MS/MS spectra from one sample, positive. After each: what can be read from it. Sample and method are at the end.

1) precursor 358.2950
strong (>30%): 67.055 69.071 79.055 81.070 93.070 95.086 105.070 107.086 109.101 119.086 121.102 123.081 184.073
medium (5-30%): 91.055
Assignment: Formula candidates: C20H40NO4+, score 0.72. Assuming C20H40NO4+: fragments: 95.086 C7H11+, 93.070 C7H9+, 81.070 C6H9+, 67.055 C5H7+. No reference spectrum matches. RT = 6.4 min

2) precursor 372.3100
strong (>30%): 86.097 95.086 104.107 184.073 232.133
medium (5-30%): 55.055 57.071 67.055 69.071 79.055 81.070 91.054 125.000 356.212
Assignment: Small ions: 104.107 C5H14NO+, 95.086 C7H11+, 86.097 C5H12N+. No formula scored well. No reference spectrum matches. RT = 6.4 min

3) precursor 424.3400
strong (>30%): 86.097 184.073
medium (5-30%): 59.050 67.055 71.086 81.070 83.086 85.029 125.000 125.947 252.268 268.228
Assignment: Small ions: 86.097 C5H12N+, 85.029 C4H5O2+, 71.086 C5H11+. No formula scored well. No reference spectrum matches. RT = 6.4 min

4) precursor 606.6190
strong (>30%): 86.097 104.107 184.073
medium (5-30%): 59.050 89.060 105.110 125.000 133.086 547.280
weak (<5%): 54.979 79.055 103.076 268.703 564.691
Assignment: Small ions: 104.107 C5H14NO+, 86.097 C5H12N+, 59.050 C3H7O+. No formula scored well. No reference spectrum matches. RT = 6.4 min

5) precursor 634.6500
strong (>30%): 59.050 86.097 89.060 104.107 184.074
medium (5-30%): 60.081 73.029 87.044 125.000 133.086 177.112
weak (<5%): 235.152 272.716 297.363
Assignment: Small ions: 89.060 C4H9O2+, 86.097 C5H12N+, 59.050 C3H7O+. No formula scored well. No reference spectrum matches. RT = 6.4 min

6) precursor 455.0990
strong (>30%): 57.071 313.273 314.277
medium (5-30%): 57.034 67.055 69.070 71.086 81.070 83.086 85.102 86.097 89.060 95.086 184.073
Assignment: Small ions: 95.086 C7H11+, 71.086 C5H11+, 57.071 C4H9+. No formula scored well. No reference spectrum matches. RT = 6.4 min

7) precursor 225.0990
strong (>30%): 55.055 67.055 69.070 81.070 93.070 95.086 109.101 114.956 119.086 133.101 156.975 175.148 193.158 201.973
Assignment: Reads as inorganic or metal-containing ion. This scan alone may not settle the call. RT = 6.4 min

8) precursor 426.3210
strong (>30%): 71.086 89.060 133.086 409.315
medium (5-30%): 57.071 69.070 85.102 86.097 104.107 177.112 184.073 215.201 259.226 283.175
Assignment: Fragments: 85.102 C6H13+, 71.086 C5H11+, 57.071 C4H9+. Tentative composition C24H44NO5+. RT = 6.4 min

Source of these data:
Source: Papio
MS platform: Q Exactive
Preparation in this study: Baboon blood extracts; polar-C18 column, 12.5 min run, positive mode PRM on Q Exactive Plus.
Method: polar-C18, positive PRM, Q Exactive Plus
Material: blood
Title: Massive UTEP BB Pos PRM 04192019
Accession: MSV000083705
